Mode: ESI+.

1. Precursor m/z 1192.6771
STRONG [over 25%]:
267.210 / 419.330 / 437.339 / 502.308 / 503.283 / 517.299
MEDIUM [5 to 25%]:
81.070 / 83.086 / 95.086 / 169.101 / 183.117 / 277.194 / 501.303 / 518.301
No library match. No confident formula. Small ions: 169.101 C13H13+, 95.086 C7H11+, 83.086 C6H11+, 81.070 C6H9+. Elutes at 17.3 min.

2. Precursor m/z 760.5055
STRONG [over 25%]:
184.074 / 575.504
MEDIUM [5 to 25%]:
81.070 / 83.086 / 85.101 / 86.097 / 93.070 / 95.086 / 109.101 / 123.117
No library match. No confident formula. Small ions: 123.117 C9H15+, 109.101 C8H13+, 95.086 C7H11+, 93.070 C7H9+, 86.097 C5H12N+, 85.101 C6H13+, 83.086 C6H11+, 81.070 C6H9+. Elutes at 16.8 min.

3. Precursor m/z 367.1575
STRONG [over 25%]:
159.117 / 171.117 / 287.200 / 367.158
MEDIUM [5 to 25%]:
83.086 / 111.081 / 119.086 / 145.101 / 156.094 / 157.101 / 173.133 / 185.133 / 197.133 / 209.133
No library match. Candidate ion formulas, none certain: C19H27O5S+ (97% of fragment height). Assuming C19H27O5S+: fragment formulas: 287.200 C19H27O2+, 209.133 C16H17+, 197.133 C15H17+, 185.133 C14H17+, 173.133 C13H17+, 171.117 C13H15+, 159.117 C12H15+, 157.101 C12H13+, 145.101 C11H13+, 119.086 C9H11+, 111.081 C7H11O+, 83.086 C6H11+. Losses from the precursor: SO3 to 287.200. Elutes at 18.7 min.

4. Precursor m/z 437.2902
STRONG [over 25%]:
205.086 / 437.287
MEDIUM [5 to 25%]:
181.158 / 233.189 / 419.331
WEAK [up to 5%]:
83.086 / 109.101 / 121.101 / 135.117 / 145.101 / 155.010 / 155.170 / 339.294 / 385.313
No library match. No confident formula. Small ions: 145.101 C11H13+, 135.117 C10H15+, 121.101 C9H13+, 109.101 C8H13+, 83.086 C6H11+. Elutes at 17.2 min.

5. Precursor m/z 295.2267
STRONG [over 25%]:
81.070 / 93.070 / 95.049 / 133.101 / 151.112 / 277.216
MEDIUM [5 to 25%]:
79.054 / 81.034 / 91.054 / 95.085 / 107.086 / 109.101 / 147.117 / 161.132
Ion C18H31O3+, likely [M+H]+ of C18H30O3; structure open. Class: Fatty Acyls. Elutes at 17.0 min.
Assigned peaks: 277.216 = C18H29O2+; 161.132 = C12H17+; 151.112 = C10H15O+; 147.117 = C11H15+; 133.101 = C10H13+; 109.101 = C8H13+; 107.086 = C8H11+; 95.085 = C7H11+; 95.049 = C6H7O+; 93.070 = C7H9+; 91.054 = C7H7+; 81.070 = C6H9+; 81.034 = C5H5O+; 79.054 = C6H7+

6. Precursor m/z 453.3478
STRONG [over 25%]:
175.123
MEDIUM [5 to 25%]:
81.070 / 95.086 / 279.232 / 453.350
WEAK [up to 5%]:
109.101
Best ion formula, uncertain: C29H45N2O2+. Elutes at 16.0 min.
Assigned peaks: 453.350 = C29H45N2O2+ precursor; 279.232 = C18H31O2+; 175.123 = C11H15N2+; 109.101 = C8H13+; 95.086 = C7H11+; 81.070 = C6H9+

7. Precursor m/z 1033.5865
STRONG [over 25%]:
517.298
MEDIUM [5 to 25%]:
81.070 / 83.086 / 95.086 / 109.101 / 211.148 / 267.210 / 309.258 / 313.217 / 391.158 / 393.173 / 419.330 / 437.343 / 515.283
The ion at 517.298 would be the monomer if this is a proton-bound dimer. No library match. No confident formula. Small ions: 109.101 C8H13+, 95.086 C7H11+, 83.086 C6H11+, 81.070 C6H9+. Elutes at 18.0 min.

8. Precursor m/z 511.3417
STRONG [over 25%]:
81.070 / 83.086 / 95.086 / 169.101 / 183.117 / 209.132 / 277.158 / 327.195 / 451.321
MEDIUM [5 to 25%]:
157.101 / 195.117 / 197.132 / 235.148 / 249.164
Best ion formula, uncertain: C32H47O5+. Elutes at 18.0 min.
Assigned peaks: 451.321 = C30H43O3+; 327.195 = C21H27O3+; 277.158 = C20H21O+; 249.164 = C19H21+; 235.148 = C18H19+; 209.132 = C16H17+; 197.132 = C15H17+; 195.117 = C15H15+; 183.117 = C14H15+; 169.101 = C13H13+; 157.101 = C12H13+; 95.086 = C7H11+; 83.086 = C6H11+; 81.070 = C6H9+

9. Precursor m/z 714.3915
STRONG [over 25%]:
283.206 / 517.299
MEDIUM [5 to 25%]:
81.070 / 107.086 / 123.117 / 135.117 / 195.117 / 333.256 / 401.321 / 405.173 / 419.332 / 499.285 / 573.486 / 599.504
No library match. No confident formula. Small ions: 135.117 C10H15+, 123.117 C9H15+, 107.086 C8H11+, 81.070 C6H9+. Elutes at 16.1 min.

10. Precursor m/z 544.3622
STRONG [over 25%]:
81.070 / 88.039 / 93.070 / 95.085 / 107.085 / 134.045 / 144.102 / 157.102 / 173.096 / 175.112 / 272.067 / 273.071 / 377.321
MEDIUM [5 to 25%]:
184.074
Ion C32H50NO6+, likely [M+H]+ of C32H49NO6; structure open. Elutes at 17.5 min.
Assigned peaks: 377.321 = C28H41+; 272.067 = C15H12O5+•; 184.074 = C9H12O4+•; 175.112 = C12H15O+; 173.096 = C12H13O+; 157.102 = C12H13+; 144.102 = C7H14NO2+; 134.045 = C4H8NO4+; 107.085 = C8H11+; 95.085 = C7H11+; 93.070 = C7H9+; 88.039 = C3H6NO2+; 81.070 = C6H9+

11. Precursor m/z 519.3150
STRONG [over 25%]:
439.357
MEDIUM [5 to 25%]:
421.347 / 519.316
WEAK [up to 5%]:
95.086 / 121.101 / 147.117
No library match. Candidate ion formulas, none certain: C30H47O5S+ (94% of fragment height). Assuming C30H47O5S+: main product ions: 439.357 C30H47O2+, 421.347 C30H45O+, 147.117 C11H15+, 121.101 C9H13+, 95.086 C7H11+. Losses from the precursor: SO3 to 439.357. Elutes at 16.7 min.

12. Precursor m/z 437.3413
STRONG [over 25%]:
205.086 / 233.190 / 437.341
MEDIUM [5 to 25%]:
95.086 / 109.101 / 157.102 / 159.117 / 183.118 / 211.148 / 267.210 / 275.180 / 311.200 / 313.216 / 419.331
Best ion formula, uncertain: C30H45O2+. Elutes at 17.3 min.
Assigned peaks: 437.341 = C30H45O2+ precursor; 419.331 = C30H43O+; 313.216 = C21H29O2+; 311.200 = C21H27O2+; 267.210 = C20H27+; 233.190 = C16H25O+; 211.148 = C16H19+; 183.118 = C14H15+; 159.117 = C12H15+; 157.102 = C12H13+; 109.101 = C8H13+; 95.086 = C7H11+

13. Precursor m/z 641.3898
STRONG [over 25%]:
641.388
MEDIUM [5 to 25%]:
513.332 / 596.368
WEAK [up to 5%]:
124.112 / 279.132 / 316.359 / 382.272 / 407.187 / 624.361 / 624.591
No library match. No confident formula. Losses from the precursor: CH3NO to 596.368. Small ions: 124.112 C8H14N+. Elutes at 16.1 min.

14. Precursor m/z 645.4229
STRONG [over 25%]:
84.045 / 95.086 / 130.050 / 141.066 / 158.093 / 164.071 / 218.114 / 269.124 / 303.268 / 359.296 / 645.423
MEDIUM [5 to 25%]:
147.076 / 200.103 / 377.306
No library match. Candidate ion formulas, none certain: C35H57N4O7+ (100% of fragment height). Top candidate: [M+H]+ of C35H56N4O7. Assuming C35H57N4O7+: peaks explained: 377.306 C24H41O3+, 359.296 C24H39O2+, 303.268 C21H35O+, 269.124 C11H17N4O4+, 218.114 C8H16N3O4+, 200.103 C8H14N3O3+, 164.071 C9H10NO2+, 158.093 C6H12N3O2+, 147.076 C5H11N2O3+, 141.066 C6H9N2O2+, 130.050 C5H8NO3+, 95.086 C7H11+, 84.045 C4H6NO+. Elutes at 17.3 min.

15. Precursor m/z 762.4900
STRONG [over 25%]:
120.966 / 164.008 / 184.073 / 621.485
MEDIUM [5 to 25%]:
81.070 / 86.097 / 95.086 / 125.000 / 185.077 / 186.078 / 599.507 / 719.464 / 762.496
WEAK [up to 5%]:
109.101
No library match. No confident formula. Small ions: 95.086 C7H11+, 86.097 C5H12N+, 81.070 C6H9+. Elutes at 18.5 min.

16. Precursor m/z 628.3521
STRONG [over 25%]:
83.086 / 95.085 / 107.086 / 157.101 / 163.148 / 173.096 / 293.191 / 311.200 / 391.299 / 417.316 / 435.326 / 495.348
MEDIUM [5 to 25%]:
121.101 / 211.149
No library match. No confident formula. Small ions: 163.148 C12H19+, 157.101 C12H13+, 121.101 C9H13+, 107.086 C8H11+, 95.085 C7H11+, 83.086 C6H11+. Elutes at 16.7 min.

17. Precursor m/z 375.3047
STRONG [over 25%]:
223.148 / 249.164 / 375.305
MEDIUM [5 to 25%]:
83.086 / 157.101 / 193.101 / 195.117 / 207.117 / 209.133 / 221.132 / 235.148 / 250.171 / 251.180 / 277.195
Ion formula C28H39+; adduct and structure open. This scan alone may not settle the call. Elutes at 17.3 min.
Assigned peaks: 375.305 = C28H39+ precursor; 277.195 = C21H25+; 251.180 = C19H23+; 250.171 = C19H22+•; 249.164 = C19H21+; 235.148 = C18H19+; 223.148 = C17H19+; 221.132 = C17H17+; 209.133 = C16H17+; 207.117 = C16H15+; 195.117 = C15H15+; 193.101 = C15H13+; 157.101 = C12H13+; 83.086 = C6H11+

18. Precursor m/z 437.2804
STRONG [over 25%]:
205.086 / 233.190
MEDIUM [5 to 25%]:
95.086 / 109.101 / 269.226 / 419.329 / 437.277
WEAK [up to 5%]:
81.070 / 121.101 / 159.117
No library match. No confident formula. Small ions: 109.101 C8H13+, 95.086 C7H11+. Elutes at 17.3 min.

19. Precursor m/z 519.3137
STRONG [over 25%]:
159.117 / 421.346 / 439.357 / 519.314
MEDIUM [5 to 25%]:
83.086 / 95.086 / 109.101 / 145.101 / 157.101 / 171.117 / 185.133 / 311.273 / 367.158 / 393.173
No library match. Candidate ion formulas, none certain: C30H47O5S+ (96% of fragment height). Assuming C30H47O5S+: peaks explained: 439.357 C30H47O2+, 421.346 C30H45O+, 393.173 C21H29O5S+, 367.158 C19H27O5S+, 311.273 C23H35+, 185.133 C14H17+, 171.117 C13H15+, 159.117 C12H15+, 157.101 C12H13+, 145.101 C11H13+, 109.101 C8H13+, 95.086 C7H11+, 83.086 C6H11+. Losses from the precursor: SO3 to 439.357. Elutes at 18.5 min.

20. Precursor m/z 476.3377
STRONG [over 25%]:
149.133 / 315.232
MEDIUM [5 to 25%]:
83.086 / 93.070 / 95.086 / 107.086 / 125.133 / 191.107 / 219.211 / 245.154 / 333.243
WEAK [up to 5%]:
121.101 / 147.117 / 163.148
Best ion formula, uncertain: C28H46NO5+. Class: Prenol lipids. Elutes at 18.6 min.
Assigned peaks: 333.243 = C21H33O3+; 315.232 = C21H31O2+; 245.154 = C16H21O2+; 219.211 = C16H27+; 191.107 = C12H15O2+; 163.148 = C12H19+; 149.133 = C11H17+; 147.117 = C11H15+; 125.133 = C9H17+; 121.101 = C9H13+; 107.086 = C8H11+; 95.086 = C7H11+; 93.070 = C7H9+; 83.086 = C6H11+

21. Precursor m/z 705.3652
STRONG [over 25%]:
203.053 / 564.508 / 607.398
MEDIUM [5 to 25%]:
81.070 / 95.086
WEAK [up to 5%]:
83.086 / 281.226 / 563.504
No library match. No confident formula. Small ions: 95.086 C7H11+, 81.070 C6H9+. Elutes at 17.0 min.

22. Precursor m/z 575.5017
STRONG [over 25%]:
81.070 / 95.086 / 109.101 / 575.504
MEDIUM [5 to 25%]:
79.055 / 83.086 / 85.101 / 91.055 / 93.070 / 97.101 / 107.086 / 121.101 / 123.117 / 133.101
Best ion formula, uncertain: C37H67O4+. This spectrum alone may not be enough to confirm it. Elutes at 18.6 min.
Assigned peaks: 575.504 = C37H67O4+ precursor; 133.101 = C10H13+; 123.117 = C9H15+; 121.101 = C9H13+; 109.101 = C8H13+; 107.086 = C8H11+; 97.101 = C7H13+; 95.086 = C7H11+; 93.070 = C7H9+; 91.055 = C7H7+; 85.101 = C6H13+; 83.086 = C6H11+; 81.070 = C6H9+; 79.055 = C6H7+

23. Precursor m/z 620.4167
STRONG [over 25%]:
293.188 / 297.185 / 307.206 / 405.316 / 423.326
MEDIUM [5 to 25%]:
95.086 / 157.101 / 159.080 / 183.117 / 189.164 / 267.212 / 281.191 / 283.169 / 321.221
Ion C35H58NO8+, likely [M+NH4]+ of C35H54O8; structure open. Elutes at 16.7 min.
Assigned peaks: 423.326 = C29H43O2+; 321.221 = C23H29O+; 307.206 = C22H27O+; 297.185 = C20H25O2+; 283.169 = C19H23O2+; 281.191 = C20H25O+; 267.212 = C20H27+; 189.164 = C14H21+; 183.117 = C14H15+; 159.080 = C11H11O+; 157.101 = C12H13+; 95.086 = C7H11+

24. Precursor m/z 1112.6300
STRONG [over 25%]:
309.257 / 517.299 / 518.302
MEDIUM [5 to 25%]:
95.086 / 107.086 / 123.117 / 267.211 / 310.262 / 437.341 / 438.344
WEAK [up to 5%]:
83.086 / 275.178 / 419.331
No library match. No confident formula. Small ions: 123.117 C9H15+, 107.086 C8H11+, 95.086 C7H11+. Elutes at 17.4 min.

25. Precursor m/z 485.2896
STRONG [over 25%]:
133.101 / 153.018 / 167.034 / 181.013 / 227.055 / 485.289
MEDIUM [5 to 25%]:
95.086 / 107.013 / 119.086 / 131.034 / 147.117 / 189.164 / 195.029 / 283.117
Best ion formula, uncertain: C29H41O6+. Elutes at 17.2 min.
Assigned peaks: 485.289 = C29H41O6+ precursor; 283.117 = C14H19O6+; 227.055 = C10H11O6+; 195.029 = C9H7O5+; 189.164 = C14H21+; 181.013 = C8H5O5+; 167.034 = C8H7O4+; 153.018 = C7H5O4+; 147.117 = C11H15+; 133.101 = C10H13+; 131.034 = C5H7O4+; 119.086 = C9H11+; 95.086 = C7H11+

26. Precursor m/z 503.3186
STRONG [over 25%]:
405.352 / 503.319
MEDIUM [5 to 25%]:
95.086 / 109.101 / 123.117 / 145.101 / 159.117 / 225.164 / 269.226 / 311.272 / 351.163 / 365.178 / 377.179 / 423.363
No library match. Candidate ion formulas, none certain: C30H47O4S+ (100% of fragment height). Losses from the precursor: SO3 to 423.363. Small ions: 159.117 C12H15+, 145.101 C11H13+, 123.117 C9H15+, 109.101 C8H13+, 95.086 C7H11+. Elutes at 18.6 min.

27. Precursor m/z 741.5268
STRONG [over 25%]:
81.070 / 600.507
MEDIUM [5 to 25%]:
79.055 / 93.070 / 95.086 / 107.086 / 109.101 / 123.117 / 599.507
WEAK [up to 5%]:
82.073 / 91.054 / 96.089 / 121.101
Ion formula C41H75NO8P+; adduct and structure open. The selected precursor is its M+1 isotope peak. Elutes at 17.9 min.

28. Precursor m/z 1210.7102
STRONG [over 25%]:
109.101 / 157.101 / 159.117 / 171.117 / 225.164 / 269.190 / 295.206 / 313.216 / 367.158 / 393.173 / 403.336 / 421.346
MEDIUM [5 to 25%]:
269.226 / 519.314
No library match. No confident formula. Small ions: 171.117 C13H15+, 159.117 C12H15+, 157.101 C12H13+, 109.101 C8H13+. Elutes at 18.5 min.

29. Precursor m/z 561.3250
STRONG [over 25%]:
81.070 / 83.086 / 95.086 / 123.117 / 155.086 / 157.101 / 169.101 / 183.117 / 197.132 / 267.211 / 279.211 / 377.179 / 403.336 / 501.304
Best ion formula, uncertain: C32H49O6S+. Elutes at 18.4 min.
Assigned peaks: 501.304 = C30H45O4S+; 403.336 = C30H43+; 377.179 = C21H29O4S+; 279.211 = C21H27+; 267.211 = C20H27+; 183.117 = C14H15+; 169.101 = C13H13+; 157.101 = C12H13+; 155.086 = C12H11+; 123.117 = C9H15+; 95.086 = C7H11+; 83.086 = C6H11+; 81.070 = C6H9+
Structure candidates for C32H50O7S [M+H-H2O]+, most likely first: C=C(CCC(C)C1CC=C2C3=C(C(O)C(OC(C)=O)C21C)C1(C)CCC(OS(=O)(=O)O)C(C)(C)C1CC3)C(C)C (11%); none of these (89%)

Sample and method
Organism: Fusarium culmorum
MS platform: Q-Exactive
Preparation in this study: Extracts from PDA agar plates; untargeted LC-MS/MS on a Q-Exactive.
Medium: PDA agar
Treatment: monoculture
Dataset: Fusarium - Serratia Interaction
MassIVE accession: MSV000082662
